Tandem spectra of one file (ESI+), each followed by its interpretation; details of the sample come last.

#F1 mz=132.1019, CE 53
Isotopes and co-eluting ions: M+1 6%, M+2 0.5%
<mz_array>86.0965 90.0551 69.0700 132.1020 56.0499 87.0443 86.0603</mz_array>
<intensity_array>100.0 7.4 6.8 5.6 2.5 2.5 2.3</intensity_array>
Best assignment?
Tentatively Leucine, CC(C)CC(N)C(=O)O or a related isomer (C6H13NO2, [M+H]+). Class: Carboxylic acids and derivatives. Confidence 0.55. Observed at 17.9 min.
Chance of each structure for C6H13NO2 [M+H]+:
- Leucine, CC(C)CC(N)C(=O)O 0.55
- Isoleucine, CCC(C)C(N)C(=O)O 0.06
- not listed 0.39
Assigned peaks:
- 69.0700 C5H9+ (CH5NO2 lost)
- 86.0965 C5H12N+ (CH2O2 lost)
- 90.0551 C3H8NO2+ (C3H6 lost)
- 132.1020 C6H14NO2+ (precursor)

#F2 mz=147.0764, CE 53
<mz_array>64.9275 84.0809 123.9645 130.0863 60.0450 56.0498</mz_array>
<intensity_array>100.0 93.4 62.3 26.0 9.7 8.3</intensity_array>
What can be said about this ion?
The ion is C5H11N2O3+. Much of the strong signal is not assigned to this ion. The spectrum may be mixed. Observed at 18.0 min.

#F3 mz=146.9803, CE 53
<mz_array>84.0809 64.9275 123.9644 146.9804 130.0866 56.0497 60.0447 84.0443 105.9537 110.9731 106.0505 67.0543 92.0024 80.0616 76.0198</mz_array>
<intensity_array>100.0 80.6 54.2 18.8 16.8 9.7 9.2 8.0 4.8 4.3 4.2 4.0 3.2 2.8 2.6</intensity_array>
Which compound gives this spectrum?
Formula: undetermined. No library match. The spectrum may be mixed. Observed at 18.0 min.

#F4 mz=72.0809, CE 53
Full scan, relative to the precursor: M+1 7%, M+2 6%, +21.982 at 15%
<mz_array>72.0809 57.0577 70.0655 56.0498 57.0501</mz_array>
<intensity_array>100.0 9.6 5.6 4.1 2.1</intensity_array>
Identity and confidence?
The ion is C4H10N+. Confidence 1.00. Observed at 17.9 min.
Assigned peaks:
- 56.0498 C3H6N+ (CH4 lost)
- 72.0809 C4H10N+ (precursor)

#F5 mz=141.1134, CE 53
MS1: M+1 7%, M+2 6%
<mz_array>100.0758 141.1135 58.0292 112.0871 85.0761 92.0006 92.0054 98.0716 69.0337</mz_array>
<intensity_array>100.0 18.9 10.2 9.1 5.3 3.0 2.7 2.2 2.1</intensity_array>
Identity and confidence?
The ion is C6H13N4+. Observed at 17.9 min.

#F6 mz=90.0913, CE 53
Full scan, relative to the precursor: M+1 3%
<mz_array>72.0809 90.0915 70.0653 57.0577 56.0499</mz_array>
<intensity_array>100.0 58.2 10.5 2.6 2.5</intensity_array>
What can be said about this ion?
Tentatively Dimethylethanolamine, CN(C)CCO or a related isomer (C4H11NO, [M+H]+). Class: Organonitrogen compounds. Confidence 0.52. Observed at 17.9 min.
Chance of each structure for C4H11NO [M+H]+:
- Dimethylethanolamine, CN(C)CCO 0.45
- not listed 0.55
Assigned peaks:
- 72.0809 C4H10N+ (H2O lost)
- 90.0915 C4H12NO+ (precursor)

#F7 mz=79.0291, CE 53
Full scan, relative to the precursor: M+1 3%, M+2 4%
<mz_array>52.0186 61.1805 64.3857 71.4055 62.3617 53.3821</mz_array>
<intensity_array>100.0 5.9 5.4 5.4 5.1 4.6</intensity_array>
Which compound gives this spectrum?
Likely formula C4H2N2 ([M+H]+, ion C4H3N2+). A better scan would help confirm this. Confidence 0.78. Observed at 18.0 min.
Assigned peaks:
- 52.0186 C3H2N+ (HCN lost)

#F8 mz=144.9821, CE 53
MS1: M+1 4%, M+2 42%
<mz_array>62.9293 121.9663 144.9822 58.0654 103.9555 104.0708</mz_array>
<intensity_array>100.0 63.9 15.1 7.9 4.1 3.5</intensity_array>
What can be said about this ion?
Reads as inorganic or metal-containing ion. Confidence 0.80. Observed at 18.0 min.

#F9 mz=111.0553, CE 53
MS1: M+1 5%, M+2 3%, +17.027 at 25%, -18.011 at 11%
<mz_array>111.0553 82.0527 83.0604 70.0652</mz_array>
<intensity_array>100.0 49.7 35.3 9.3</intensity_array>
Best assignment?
Likely formula C5H6N2O ([M+H]+, ion C5H7N2O+). Confidence 0.89. Observed at 18.0 min.
Chance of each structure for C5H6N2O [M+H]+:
- Imidazole-4-acetaldehyde, O=CCc1c[nH]cn1 0.40
- not listed 0.60
Assigned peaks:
- 83.0604 C4H7N2+ (CO lost)
- 111.0553 C5H7N2O+ (precursor)

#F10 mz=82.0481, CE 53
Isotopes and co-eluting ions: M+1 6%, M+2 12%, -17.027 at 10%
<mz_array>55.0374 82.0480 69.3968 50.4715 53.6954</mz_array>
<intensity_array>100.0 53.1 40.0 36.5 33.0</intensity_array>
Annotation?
The ion is C4H5N2+. The selected precursor is its M+1 isotope peak. Observed at 18.0 min.

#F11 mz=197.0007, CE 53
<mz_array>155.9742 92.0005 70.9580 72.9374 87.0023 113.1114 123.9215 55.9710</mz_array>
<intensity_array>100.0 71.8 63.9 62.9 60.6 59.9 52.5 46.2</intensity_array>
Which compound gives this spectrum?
Reads as inorganic or metal-containing ion. Confidence 0.65. Observed at 18.0 min.

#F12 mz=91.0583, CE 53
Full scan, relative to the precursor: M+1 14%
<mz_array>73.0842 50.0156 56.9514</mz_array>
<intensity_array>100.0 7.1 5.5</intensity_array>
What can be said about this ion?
The ion is C3H8NO2+. The selected precursor is its M+1 isotope peak. Observed at 17.9 min.

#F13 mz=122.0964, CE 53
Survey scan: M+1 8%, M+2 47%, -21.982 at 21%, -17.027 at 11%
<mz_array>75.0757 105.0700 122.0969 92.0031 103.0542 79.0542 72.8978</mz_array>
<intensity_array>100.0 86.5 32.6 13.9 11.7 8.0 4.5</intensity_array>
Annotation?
The ion is C8H12N+. Much of the strong signal is not assigned to this ion. Observed at 17.9 min.

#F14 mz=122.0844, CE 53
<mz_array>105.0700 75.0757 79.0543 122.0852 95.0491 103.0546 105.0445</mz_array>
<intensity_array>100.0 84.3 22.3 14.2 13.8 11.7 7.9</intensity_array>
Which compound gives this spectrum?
Small ions: 79.0543 C6H7+. Formula: undetermined. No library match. The spectrum may be mixed. Observed at 17.9 min.

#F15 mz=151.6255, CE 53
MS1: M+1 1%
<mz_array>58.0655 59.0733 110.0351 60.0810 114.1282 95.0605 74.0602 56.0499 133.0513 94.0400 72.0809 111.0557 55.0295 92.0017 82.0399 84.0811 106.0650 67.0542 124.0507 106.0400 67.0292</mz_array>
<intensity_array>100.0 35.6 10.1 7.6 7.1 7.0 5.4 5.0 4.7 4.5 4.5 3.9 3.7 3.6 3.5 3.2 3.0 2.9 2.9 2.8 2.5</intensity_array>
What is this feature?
Reads as multiply charged ion. Another ion of the same compound would help confirm this. Confidence 0.90. Observed at 17.9 min.

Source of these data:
Mass spectrometer: Thermo Q Exactive Orbitrap
Study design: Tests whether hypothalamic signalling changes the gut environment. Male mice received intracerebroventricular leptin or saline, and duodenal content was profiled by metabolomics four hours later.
Run type: pooled QC
This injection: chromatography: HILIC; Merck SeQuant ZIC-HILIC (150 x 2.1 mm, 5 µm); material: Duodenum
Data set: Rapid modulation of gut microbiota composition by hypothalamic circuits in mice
